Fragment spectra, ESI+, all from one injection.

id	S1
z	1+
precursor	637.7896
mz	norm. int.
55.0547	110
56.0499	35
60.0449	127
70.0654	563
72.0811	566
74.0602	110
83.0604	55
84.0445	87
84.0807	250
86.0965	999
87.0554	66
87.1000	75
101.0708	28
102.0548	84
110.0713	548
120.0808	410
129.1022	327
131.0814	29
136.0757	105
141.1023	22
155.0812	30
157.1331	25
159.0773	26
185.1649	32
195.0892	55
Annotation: Low-mass fragments fit 136.0757 C8H10NO+, 129.1022 C6H13N2O+, 120.0808 C8H10N+, 110.0713 C5H8N3+, 102.0548 C4H8NO2+, 87.0554 C3H7N2O+, 86.0965 C5H12N+, 84.0807 C5H10N+, 84.0445 C4H6NO+, 83.0604 C4H7N2+, 74.0602 C3H8NO+, 72.0811 C4H10N+, 70.0654 C4H8N+, 60.0449 C2H6NO+, 55.0547 C4H7+. Often a marker: 120.0808 (phenylalanine immonium), 110.0713 (histidine immonium), 86.0965 (leucine or isoleucine immonium); isomers are possible. RT = 267 s

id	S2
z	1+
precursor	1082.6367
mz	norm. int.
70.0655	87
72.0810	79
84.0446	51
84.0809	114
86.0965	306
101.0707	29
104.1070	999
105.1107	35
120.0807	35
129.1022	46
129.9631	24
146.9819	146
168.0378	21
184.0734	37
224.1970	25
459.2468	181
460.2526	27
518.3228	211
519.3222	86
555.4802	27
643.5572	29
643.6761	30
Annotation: Low-mass fragments fit 104.1070 C5H14NO+, 86.0965 C5H12N+, 84.0809 C5H10N+, 84.0446 C4H6NO+, 72.0810 C4H10N+, 70.0655 C4H8N+. Often a marker: 104.1070 (choline); isomers are possible. RT = 378 s

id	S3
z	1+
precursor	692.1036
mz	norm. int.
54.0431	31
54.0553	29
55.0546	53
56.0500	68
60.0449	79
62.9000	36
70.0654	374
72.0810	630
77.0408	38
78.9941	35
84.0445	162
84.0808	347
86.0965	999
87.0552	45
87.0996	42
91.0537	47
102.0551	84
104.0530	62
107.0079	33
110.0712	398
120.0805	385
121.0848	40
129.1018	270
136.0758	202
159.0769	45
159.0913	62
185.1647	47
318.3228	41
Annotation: Low-mass fragments fit 159.0913 C10H11N2+, 136.0758 C8H10NO+, 120.0805 C8H10N+, 110.0712 C5H8N3+, 102.0551 C4H8NO2+, 86.0965 C5H12N+, 84.0808 C5H10N+, 84.0445 C4H6NO+, 72.0810 C4H10N+, 70.0654 C4H8N+, 60.0449 C2H6NO+, 56.0500 C3H6N+, 55.0546 C4H7+. Often a marker: 136.0758 (tyrosine immonium), 120.0805 (phenylalanine immonium), 110.0712 (histidine immonium); isomers are possible. RT = 287 s

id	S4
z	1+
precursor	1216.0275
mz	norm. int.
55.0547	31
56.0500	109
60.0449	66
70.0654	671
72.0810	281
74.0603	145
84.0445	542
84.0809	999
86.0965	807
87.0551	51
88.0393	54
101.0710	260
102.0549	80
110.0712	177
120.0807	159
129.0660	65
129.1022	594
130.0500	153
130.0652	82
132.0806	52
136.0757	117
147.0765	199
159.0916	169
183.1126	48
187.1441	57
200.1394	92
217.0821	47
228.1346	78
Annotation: Low-mass fragments fit 159.0916 C10H11N2+, 147.0765 C5H11N2O3+, 136.0757 C8H10NO+, 132.0806 C9H10N+, 130.0652 C9H8N+, 130.0500 C5H8NO3+, 129.1022 C6H13N2O+, 129.0660 C5H9N2O2+, 120.0807 C8H10N+, 110.0712 C5H8N3+, 102.0549 C4H8NO2+, 101.0710 C4H9N2O+, 88.0393 C3H6NO2+, 87.0551 C3H7N2O+, 86.0965 C5H12N+, 84.0809 C5H10N+, 84.0445 C4H6NO+, 74.0603 C3H8NO+, 72.0810 C4H10N+, 70.0654 C4H8N+, 60.0449 C2H6NO+, 56.0500 C3H6N+. Often a marker: 159.0916 (tryptophan immonium), 120.0807 (phenylalanine immonium), 110.0712 (histidine immonium); isomers are possible. RT = 315 s

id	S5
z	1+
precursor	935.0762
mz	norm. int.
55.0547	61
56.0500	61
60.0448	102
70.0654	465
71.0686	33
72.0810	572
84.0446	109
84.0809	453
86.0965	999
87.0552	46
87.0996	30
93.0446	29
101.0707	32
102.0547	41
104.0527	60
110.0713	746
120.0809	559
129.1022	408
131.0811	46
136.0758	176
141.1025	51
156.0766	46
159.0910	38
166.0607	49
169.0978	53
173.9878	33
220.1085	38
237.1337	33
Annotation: Low-mass fragments fit 141.1025 C7H13N2O+, 136.0758 C8H10NO+, 129.1022 C6H13N2O+, 120.0809 C8H10N+, 110.0713 C5H8N3+, 86.0965 C5H12N+, 84.0809 C5H10N+, 84.0446 C4H6NO+, 72.0810 C4H10N+, 70.0654 C4H8N+, 60.0448 C2H6NO+, 56.0500 C3H6N+, 55.0547 C4H7+. Often a marker: 136.0758 (tyrosine immonium), 120.0809 (phenylalanine immonium), 110.0713 (histidine immonium); isomers are possible. RT = 284 s

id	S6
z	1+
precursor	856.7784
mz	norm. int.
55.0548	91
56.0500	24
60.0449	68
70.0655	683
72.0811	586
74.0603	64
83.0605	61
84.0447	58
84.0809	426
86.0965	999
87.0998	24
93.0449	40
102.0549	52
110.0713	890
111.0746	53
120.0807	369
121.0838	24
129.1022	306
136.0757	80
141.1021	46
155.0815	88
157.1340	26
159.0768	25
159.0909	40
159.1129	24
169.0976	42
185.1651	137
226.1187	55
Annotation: Low-mass fragments fit 155.0815 C7H11N2O2+, 136.0757 C8H10NO+, 129.1022 C6H13N2O+, 120.0807 C8H10N+, 110.0713 C5H8N3+, 102.0549 C4H8NO2+, 86.0965 C5H12N+, 84.0809 C5H10N+, 84.0447 C4H6NO+, 83.0605 C4H7N2+, 74.0603 C3H8NO+, 72.0811 C4H10N+, 70.0655 C4H8N+, 60.0449 C2H6NO+, 55.0548 C4H7+. Often a marker: 120.0807 (phenylalanine immonium), 110.0713 (histidine immonium), 86.0965 (leucine or isoleucine immonium); isomers are possible. RT = 263 s

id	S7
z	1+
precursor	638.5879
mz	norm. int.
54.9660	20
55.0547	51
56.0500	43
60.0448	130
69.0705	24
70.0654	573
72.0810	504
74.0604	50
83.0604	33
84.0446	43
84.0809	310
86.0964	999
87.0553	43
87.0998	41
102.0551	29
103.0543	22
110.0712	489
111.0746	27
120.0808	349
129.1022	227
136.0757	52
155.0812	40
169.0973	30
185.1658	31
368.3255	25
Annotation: Ranked ion formulas (unconfirmed): C43H76NO2+ 0.67. Low-mass fragments fit 136.0757 C8H10NO+, 120.0808 C8H10N+, 86.0964 C5H12N+, 84.0809 C5H10N+, 74.0604 C3H8NO+, 72.0810 C4H10N+, 70.0654 C4H8N+, 60.0448 C2H6NO+, 55.0547 C4H7+. Often a marker: 120.0808 (phenylalanine immonium), 86.0964 (leucine or isoleucine immonium), 84.0809 (lysine or pipecolate immonium); isomers are possible. RT = 269 s

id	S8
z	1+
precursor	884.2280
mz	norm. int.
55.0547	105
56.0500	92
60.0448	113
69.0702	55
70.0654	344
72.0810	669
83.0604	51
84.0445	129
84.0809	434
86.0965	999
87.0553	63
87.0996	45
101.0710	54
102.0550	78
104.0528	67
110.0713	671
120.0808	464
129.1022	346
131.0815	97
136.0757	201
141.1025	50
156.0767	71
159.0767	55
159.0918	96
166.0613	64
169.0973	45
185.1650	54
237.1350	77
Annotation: Low-mass fragments fit 159.0918 C10H11N2+, 159.0767 C6H11N2O3+, 156.0767 C6H10N3O2+, 136.0757 C8H10NO+, 131.0815 C5H11N2O2+, 129.1022 C6H13N2O+, 120.0808 C8H10N+, 110.0713 C5H8N3+, 102.0550 C4H8NO2+, 101.0710 C4H9N2O+, 87.0553 C3H7N2O+, 86.0965 C5H12N+, 84.0809 C5H10N+, 84.0445 C4H6NO+, 83.0604 C4H7N2+, 72.0810 C4H10N+, 70.0654 C4H8N+, 69.0702 C5H9+, 60.0448 C2H6NO+, 56.0500 C3H6N+, 55.0547 C4H7+. Often a marker: 136.0757 (tyrosine immonium), 120.0808 (phenylalanine immonium), 110.0713 (histidine immonium); isomers are possible. RT = 278 s

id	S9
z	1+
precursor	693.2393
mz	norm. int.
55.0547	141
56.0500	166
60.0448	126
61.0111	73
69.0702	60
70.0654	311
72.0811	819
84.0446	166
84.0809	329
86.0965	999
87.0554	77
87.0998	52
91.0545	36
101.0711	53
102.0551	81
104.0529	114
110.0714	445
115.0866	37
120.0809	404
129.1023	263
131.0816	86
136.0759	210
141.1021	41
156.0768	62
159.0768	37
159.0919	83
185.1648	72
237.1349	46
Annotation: Ranked ion formulas (unconfirmed): C34H37N4O12+ 0.09. Low-mass fragments fit 159.0919 C10H11N2+, 156.0768 C6H10N3O2+, 136.0759 C8H10NO+, 131.0816 C5H11N2O2+, 129.1023 C6H13N2O+, 120.0809 C8H10N+, 110.0714 C5H8N3+, 102.0551 C4H8NO2+, 101.0711 C4H9N2O+, 87.0554 C3H7N2O+, 86.0965 C5H12N+, 84.0809 C5H10N+, 84.0446 C4H6NO+, 72.0811 C4H10N+, 70.0654 C4H8N+, 69.0702 C5H9+, 60.0448 C2H6NO+, 56.0500 C3H6N+, 55.0547 C4H7+. Often a marker: 136.0759 (tyrosine immonium), 120.0809 (phenylalanine immonium), 110.0714 (histidine immonium); isomers are possible. RT = 276 s

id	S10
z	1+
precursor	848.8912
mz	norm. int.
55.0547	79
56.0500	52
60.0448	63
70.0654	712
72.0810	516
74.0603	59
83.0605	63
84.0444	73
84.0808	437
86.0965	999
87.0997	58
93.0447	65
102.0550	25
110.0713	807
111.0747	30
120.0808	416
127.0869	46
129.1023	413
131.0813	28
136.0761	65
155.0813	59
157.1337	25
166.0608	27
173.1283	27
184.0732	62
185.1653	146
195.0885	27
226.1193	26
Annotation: Low-mass fragments fit 136.0761 C8H10NO+, 129.1023 C6H13N2O+, 120.0808 C8H10N+, 110.0713 C5H8N3+, 93.0447 C5H5N2+, 86.0965 C5H12N+, 84.0808 C5H10N+, 84.0444 C4H6NO+, 83.0605 C4H7N2+, 74.0603 C3H8NO+, 72.0810 C4H10N+, 70.0654 C4H8N+, 60.0448 C2H6NO+, 56.0500 C3H6N+, 55.0547 C4H7+. Often a marker: 120.0808 (phenylalanine immonium), 110.0713 (histidine immonium), 84.0808 (lysine or pipecolate immonium); isomers are possible. RT = 270 s

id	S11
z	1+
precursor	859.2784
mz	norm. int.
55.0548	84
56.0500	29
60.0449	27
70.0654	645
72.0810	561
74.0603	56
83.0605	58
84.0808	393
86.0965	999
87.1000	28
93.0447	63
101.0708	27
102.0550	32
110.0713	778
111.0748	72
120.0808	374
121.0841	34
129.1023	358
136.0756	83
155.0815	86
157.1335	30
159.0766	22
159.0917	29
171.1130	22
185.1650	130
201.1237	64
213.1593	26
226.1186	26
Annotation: Low-mass fragments fit 155.0815 C7H11N2O2+, 136.0756 C8H10NO+, 129.1023 C6H13N2O+, 120.0808 C8H10N+, 110.0713 C5H8N3+, 93.0447 C5H5N2+, 86.0965 C5H12N+, 84.0808 C5H10N+, 83.0605 C4H7N2+, 74.0603 C3H8NO+, 72.0810 C4H10N+, 70.0654 C4H8N+, 55.0548 C4H7+. Often a marker: 120.0808 (phenylalanine immonium), 110.0713 (histidine immonium), 86.0965 (leucine or isoleucine immonium); isomers are possible. RT = 268 s

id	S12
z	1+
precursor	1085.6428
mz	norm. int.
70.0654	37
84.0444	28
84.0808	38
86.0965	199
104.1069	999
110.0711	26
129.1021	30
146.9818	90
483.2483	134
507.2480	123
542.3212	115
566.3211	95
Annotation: Low-mass fragments fit 104.1069 C5H14NO+, 86.0965 C5H12N+. Often a marker: 104.1069 (choline), 86.0965 (leucine or isoleucine immonium); isomers are possible. RT = 365 s

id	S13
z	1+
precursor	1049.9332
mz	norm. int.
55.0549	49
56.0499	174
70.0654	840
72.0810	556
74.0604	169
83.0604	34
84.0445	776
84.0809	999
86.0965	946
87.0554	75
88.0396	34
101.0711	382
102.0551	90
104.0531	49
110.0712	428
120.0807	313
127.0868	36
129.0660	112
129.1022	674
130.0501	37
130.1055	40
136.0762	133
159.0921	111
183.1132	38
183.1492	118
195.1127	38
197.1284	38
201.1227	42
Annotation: Low-mass fragments fit 159.0921 C10H11N2+, 136.0762 C8H10NO+, 129.1022 C6H13N2O+, 129.0660 C5H9N2O2+, 120.0807 C8H10N+, 110.0712 C5H8N3+, 102.0551 C4H8NO2+, 101.0711 C4H9N2O+, 87.0554 C3H7N2O+, 86.0965 C5H12N+, 84.0809 C5H10N+, 84.0445 C4H6NO+, 74.0604 C3H8NO+, 72.0810 C4H10N+, 70.0654 C4H8N+, 56.0499 C3H6N+. Often a marker: 120.0807 (phenylalanine immonium), 110.0712 (histidine immonium), 86.0965 (leucine or isoleucine immonium); isomers are possible. RT = 336 s

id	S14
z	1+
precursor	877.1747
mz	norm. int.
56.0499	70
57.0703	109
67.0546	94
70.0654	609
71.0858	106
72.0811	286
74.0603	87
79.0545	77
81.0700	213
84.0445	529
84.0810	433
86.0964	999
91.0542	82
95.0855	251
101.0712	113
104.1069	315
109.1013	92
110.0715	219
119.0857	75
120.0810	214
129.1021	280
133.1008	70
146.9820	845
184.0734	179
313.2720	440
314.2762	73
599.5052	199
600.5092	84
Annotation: Best ion formula, uncertain: C42H36Cl2N6NaO10+. RT = 366 s.
Peak formulas, by exact mass: 56.0499 C3H6N+; 57.0703 C4H9+; 67.0546 C5H7+; 70.0654 C4H8N+; 71.0858 C5H11+; 72.0811 C4H10N+; 74.0603 C3H8NO+; 79.0545 C6H7+; 81.0700 C6H9+; 84.0445 C4H6NO+; 84.0810 C5H10N+; 86.0964 C5H12N+; 91.0542 C7H7+; 95.0855 C7H11+; 101.0712 C4H9N2O+; 104.1069 C5H14NO+; 109.1013 C8H13+; 110.0715 C5H8N3+; 119.0857 C9H11+; 120.0810 C8H10N+; 129.1021 C6H13N2O+; 133.1008 C10H13+

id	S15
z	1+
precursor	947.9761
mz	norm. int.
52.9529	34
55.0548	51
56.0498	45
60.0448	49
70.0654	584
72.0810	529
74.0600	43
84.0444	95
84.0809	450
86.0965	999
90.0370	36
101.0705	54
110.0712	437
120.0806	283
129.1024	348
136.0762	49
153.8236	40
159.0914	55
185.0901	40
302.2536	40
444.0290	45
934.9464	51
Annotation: Low-mass fragments fit 159.0914 C10H11N2+, 129.1024 C6H13N2O+, 120.0806 C8H10N+, 110.0712 C5H8N3+, 101.0705 C4H9N2O+, 86.0965 C5H12N+, 84.0809 C5H10N+, 84.0444 C4H6NO+, 72.0810 C4H10N+, 70.0654 C4H8N+, 55.0548 C4H7+. Often a marker: 120.0806 (phenylalanine immonium), 110.0712 (histidine immonium), 86.0965 (leucine or isoleucine immonium); isomers are possible. RT = 300 s

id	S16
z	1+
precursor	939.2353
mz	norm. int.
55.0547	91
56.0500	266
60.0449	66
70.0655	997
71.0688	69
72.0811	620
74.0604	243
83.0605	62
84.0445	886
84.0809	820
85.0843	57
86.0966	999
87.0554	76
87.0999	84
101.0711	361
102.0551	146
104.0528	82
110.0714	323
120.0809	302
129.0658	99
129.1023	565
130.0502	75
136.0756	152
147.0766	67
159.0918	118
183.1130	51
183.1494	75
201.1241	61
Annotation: Low-mass fragments fit 159.0918 C10H11N2+, 147.0766 C5H11N2O3+, 136.0756 C8H10NO+, 130.0502 C5H8NO3+, 129.1023 C6H13N2O+, 129.0658 C5H9N2O2+, 120.0809 C8H10N+, 110.0714 C5H8N3+, 102.0551 C4H8NO2+, 101.0711 C4H9N2O+, 87.0554 C3H7N2O+, 86.0966 C5H12N+, 84.0809 C5H10N+, 84.0445 C4H6NO+, 83.0605 C4H7N2+, 74.0604 C3H8NO+, 72.0811 C4H10N+, 70.0655 C4H8N+, 60.0449 C2H6NO+, 56.0500 C3H6N+, 55.0547 C4H7+. Often a marker: 136.0756 (tyrosine immonium), 120.0809 (phenylalanine immonium), 110.0714 (histidine immonium); isomers are possible. RT = 334 s

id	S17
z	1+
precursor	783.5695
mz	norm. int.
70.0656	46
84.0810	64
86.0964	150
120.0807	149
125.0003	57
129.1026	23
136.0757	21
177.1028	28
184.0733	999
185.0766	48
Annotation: Best ion formula, uncertain: C42H82NNaO8P+. What was isolated is the M+1 isotope of that ion. RT = 253 s

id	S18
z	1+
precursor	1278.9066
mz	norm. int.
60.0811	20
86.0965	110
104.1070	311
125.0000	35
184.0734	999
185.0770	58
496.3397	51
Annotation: Low-mass fragments fit 104.1070 C5H14NO+, 86.0965 C5H12N+. Often a marker: 104.1070 (choline); isomers are possible. RT = 377 s

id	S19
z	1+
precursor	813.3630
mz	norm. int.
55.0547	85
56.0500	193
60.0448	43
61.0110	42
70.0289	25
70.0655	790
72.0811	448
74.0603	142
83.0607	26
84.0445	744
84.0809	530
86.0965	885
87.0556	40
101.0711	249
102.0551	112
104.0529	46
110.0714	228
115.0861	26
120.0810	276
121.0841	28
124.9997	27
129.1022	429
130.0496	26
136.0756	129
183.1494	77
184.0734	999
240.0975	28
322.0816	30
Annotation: Low-mass fragments fit 136.0756 C8H10NO+, 129.1022 C6H13N2O+, 120.0810 C8H10N+, 110.0714 C5H8N3+, 102.0551 C4H8NO2+, 101.0711 C4H9N2O+, 86.0965 C5H12N+, 84.0809 C5H10N+, 84.0445 C4H6NO+, 74.0603 C3H8NO+, 72.0811 C4H10N+, 70.0655 C4H8N+, 56.0500 C3H6N+, 55.0547 C4H7+. Often a marker: 120.0810 (phenylalanine immonium), 110.0714 (histidine immonium), 84.0809 (lysine or pipecolate immonium); isomers are possible. RT = 326 s
